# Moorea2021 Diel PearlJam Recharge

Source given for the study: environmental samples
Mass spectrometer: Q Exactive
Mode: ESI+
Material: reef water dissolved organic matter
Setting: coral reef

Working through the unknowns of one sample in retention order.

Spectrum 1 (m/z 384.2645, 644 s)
strong (>30%): 134.0713 [C7H8N3+] 145.1012 [C11H13+] 159.1169 [C12H15+] 161.1325 [C12H17+] 201.1637 [C15H21+ (loss of C8H13N3O2)]
medium (5-30%): 93.0699 [C7H9+] 95.0855 [C7H11+] 105.0699 [C8H9+] 107.0856 [C8H11+] 119.0856 [C9H11+] 131.0855 [C10H11+] 133.1013 [C10H13+] 149.1326 [C11H17+] 173.1325 [C13H17+] 251.1620
weak (<5%): 81.0701 [C6H9+] 109.1012 [C8H13+] 121.1012 [C9H13+] 219.1745 [C15H23O+ (loss of C8H11N3O)]
Assignment: Best ion formula, uncertain: C23H34N3O2+.

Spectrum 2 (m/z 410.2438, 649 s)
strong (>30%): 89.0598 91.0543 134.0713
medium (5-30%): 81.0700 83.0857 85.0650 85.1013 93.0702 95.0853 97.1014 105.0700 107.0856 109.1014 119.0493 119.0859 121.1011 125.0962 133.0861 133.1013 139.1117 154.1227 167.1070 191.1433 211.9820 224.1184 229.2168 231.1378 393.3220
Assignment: Fragments with one fitting formula: 167.1070 C10H15O2+, 154.1227 C9H16NO+, 139.1117 C9H15O+, 134.0713 C7H8N3+, 133.1013 C10H13+, 133.0861 C6H13O3+, 125.0962 C8H13O+, 121.1011 C9H13+, 119.0859 C9H11+, 109.1014 C8H13+, 107.0856 C8H11+, 105.0700 C8H9+, 97.1014 C7H13+, 95.0853 C7H11+, 93.0702 C7H9+, 91.0543 C7H7+, 89.0598 C4H9O2+, 85.1013 C6H13+, 85.0650 C5H9O+, 83.0857 C6H11+, 81.0700 C6H9+.

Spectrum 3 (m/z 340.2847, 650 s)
strong (>30%): 95.0856 [C7H11+] 134.0713 140.1070 [C8H14NO+] 158.1177 [C8H16NO2+ (loss of C12H22O)] 158.1541 [C9H20NO+ (loss of C11H18O2)] 186.1492 [C10H20NO2+ (loss of C10H18O)]
medium (5-30%): 81.0701 [C6H9+] 97.1013 [C7H13+] 107.0856 [C8H11+] 109.1010 [C8H13+] 123.0805 [C8H11O+] 123.1168 [C9H15+] 140.1434 [C9H18N+] 147.1168 [C11H15+ (loss of C9H23NO3)] 154.1227 [C9H16NO+ (loss of C11H22O2)] 168.1384 [C10H18NO+ (loss of C10H20O2)] 172.1329 [C9H18NO2+ (loss of C11H20O)] 295.2095
weak (<5%): 83.0858 [C6H11+] 93.0700 [C7H9+] 105.0697 [C8H9+] 133.1017 [C10H13+] 151.1117 [C10H15O+ (loss of C10H23NO2)] 189.1631 322.2197
Assignment: Likely formula C20H37NO3 ([M+H]+, ion C20H38NO3+).

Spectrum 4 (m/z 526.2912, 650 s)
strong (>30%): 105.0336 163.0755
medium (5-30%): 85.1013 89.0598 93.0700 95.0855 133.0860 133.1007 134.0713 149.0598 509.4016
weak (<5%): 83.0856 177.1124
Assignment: Formula candidates: C29H40N3O6+ (score 0.55, explains 90%). The first would be C29H39N3O6 as [M+H]+. Under C29H40N3O6+: main product ions: 163.0755 C10H11O2+, 149.0598 C9H9O2+, 134.0713 C7H8N3+, 133.1007 C10H13+, 105.0336 C7H5O+, 95.0855 C7H11+, 93.0700 C7H9+, 85.1013 C6H13+, 83.0856 C6H11+.

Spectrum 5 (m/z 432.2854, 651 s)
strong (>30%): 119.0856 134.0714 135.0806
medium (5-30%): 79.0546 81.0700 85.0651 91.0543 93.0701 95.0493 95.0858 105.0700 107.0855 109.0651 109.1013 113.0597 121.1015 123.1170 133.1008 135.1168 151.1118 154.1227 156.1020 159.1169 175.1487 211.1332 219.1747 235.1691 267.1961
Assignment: Formula candidates: C24H38N3O4+ (score 0.64, explains 100%). The first would be C24H37N3O4 as [M+H]+. Under C24H38N3O4+: peaks explained: 267.1961 C16H27O3+, 235.1691 C15H23O2+, 219.1747 C15H23O+, 211.1332 C12H19O3+, 175.1487 C13H19+, 159.1169 C12H15+, 156.1020 C8H14NO2+, 154.1227 C9H16NO+, 151.1118 C10H15O+, 135.1168 C10H15+, 135.0806 C9H11O+, 134.0714 C7H8N3+, 133.1008 C10H13+, 123.1170 C9H15+, 121.1015 C9H13+, 119.0856 C9H11+, 113.0597 C6H9O2+, 109.1013 C8H13+, 109.0651 C7H9O+, 107.0855 C8H11+, 105.0700 C8H9+, 95.0858 C7H11+, 95.0493 C6H7O+, 93.0701 C7H9+, 91.0543 C7H7+, 85.0651 C5H9O+, 81.0700 C6H9+, 79.0546 C6H7+.

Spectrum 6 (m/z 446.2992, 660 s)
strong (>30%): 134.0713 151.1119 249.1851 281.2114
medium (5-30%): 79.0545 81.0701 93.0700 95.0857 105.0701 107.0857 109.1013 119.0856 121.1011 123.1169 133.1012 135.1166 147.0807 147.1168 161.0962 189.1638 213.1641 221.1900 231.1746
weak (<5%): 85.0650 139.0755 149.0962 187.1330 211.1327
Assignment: Fragments with one fitting formula: 151.1119 C10H15O+, 147.1168 C11H15+, 135.1166 C10H15+, 134.0713 C7H8N3+, 133.1012 C10H13+, 123.1169 C9H15+, 121.1011 C9H13+, 119.0856 C9H11+, 109.1013 C8H13+, 107.0857 C8H11+, 105.0701 C8H9+, 95.0857 C7H11+, 93.0700 C7H9+, 81.0701 C6H9+, 79.0545 C6H7+.

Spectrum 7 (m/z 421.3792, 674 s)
strong (>30%): 140.1070 [C8H14NO+] 157.1337 [C8H17N2O+]
medium (5-30%): 95.0857 [C7H11+] 97.1012 [C7H13+]
weak (<5%): 94.0654 [C6H8N+] 421.3812 [precursor]
Assignment: Best ion formula, uncertain: C26H49N2O2+.

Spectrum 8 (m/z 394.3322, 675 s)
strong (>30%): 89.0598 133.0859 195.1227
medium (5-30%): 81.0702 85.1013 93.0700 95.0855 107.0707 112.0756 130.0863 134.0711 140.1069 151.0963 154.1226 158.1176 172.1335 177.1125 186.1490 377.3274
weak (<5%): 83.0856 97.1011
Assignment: Fragments with one fitting formula: 172.1335 C9H18NO2+, 158.1176 C8H16NO2+, 154.1226 C9H16NO+, 140.1069 C8H14NO+, 134.0711 C7H8N3+, 133.0859 C6H13O3+, 130.0863 C6H12NO2+, 112.0756 C6H10NO+, 107.0707 C4H11O3+, 95.0855 C7H11+, 93.0700 C7H9+, 89.0598 C4H9O2+, 85.1013 C6H13+, 81.0702 C6H9+.

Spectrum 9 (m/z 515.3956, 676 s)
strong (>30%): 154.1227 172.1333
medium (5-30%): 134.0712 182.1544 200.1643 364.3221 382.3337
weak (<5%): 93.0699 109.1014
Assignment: Fragments with one fitting formula: 172.1333 C9H18NO2+, 154.1227 C9H16NO+, 134.0712 C7H8N3+. Formula candidates: C30H51N4O3+ (score 0.31, explains 91%).

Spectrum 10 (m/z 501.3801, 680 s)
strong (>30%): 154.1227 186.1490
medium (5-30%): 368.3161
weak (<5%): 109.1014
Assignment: Formula candidates: C29H49N4O3+ (score 0.78, explains 100%). The first would be C29H48N4O3 as [M+H]+. Under C29H49N4O3+: assigned ions: 368.3161 C22H42NO3+, 186.1490 C10H20NO2+, 154.1227 C9H16NO+, 109.1014 C8H13+.

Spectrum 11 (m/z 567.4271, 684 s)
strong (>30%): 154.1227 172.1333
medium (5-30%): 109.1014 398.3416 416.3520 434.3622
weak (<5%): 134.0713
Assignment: Fragments with one fitting formula: 172.1333 C9H18NO2+, 154.1227 C9H16NO+, 109.1014 C8H13+. Formula candidates: C34H55N4O3+ (score 0.28, explains 100%).

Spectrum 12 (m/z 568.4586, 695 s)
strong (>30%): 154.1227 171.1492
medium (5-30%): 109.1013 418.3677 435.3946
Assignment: Fragments with one fitting formula: 171.1492 C9H19N2O+, 154.1227 C9H16NO+, 109.1013 C8H13+. Formula candidates: C34H58N5O2+ (score 0.16, explains 100%).

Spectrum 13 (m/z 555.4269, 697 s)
strong (>30%): 140.1070 [C8H14NO+] 158.1177 [C8H16NO2+]
medium (5-30%): 95.0856 [C7H11+] 97.1013 [C7H13+] 422.3636 [C26H48NO3+ (loss of C7H7N3)]
Assignment: Best ion formula, uncertain: C33H55N4O3+.

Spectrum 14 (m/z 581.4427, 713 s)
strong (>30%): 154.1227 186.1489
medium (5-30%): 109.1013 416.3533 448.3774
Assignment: Fragments with one fitting formula: 154.1227 C9H16NO+, 109.1013 C8H13+. Formula candidates: C35H57N4O3+ (score 0.27, explains 100%).

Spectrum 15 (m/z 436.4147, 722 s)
strong (>30%): 154.1227 [C9H16NO+] 172.1334 [C9H18NO2+] 172.1696 [C10H22NO+]
medium (5-30%): 81.0700 [C6H9+] 95.0857 [C7H11+] 97.1015 [C7H13+] 109.1013 [C8H13+] 140.1072 [C8H14NO+] 154.1596 [C10H20N+] 200.1647 [C11H22NO2+] 436.4194 [precursor]
Assignment: A weak lead: NAE 26:2, C28H53NO2, [M+H]+.

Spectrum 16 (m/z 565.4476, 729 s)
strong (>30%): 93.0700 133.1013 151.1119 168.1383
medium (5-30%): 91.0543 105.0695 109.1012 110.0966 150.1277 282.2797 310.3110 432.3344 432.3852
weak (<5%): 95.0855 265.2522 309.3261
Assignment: Fragments with one fitting formula: 168.1383 C10H18NO+, 151.1119 C10H15O+, 150.1277 C10H16N+, 133.1013 C10H13+, 110.0966 C7H12N+, 109.1012 C8H13+, 105.0695 C8H9+, 93.0700 C7H9+, 91.0543 C7H7+. Formula candidates: C35H57N4O2+ (score 0.08, explains 91%).

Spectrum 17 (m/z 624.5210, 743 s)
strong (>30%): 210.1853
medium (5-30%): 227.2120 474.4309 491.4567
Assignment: Unassigned.

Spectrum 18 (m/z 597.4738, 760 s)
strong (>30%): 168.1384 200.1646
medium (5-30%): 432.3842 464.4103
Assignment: Fragments with one fitting formula: 168.1384 C10H18NO+. Formula candidates: C36H61N4O3+ (score 0.32, explains 100%).

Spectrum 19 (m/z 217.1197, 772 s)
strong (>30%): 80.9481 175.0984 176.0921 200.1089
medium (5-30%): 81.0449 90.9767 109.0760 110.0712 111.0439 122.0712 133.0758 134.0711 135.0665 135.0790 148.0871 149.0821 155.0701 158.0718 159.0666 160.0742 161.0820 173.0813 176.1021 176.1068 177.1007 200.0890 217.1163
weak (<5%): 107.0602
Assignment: Best ion formula, uncertain: C10H13N6+. This ion alone may not settle the call.

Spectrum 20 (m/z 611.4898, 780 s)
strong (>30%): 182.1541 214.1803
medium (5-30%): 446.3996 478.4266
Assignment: Formula candidates: C37H63N4O3+ (score 0.20, explains 100%).
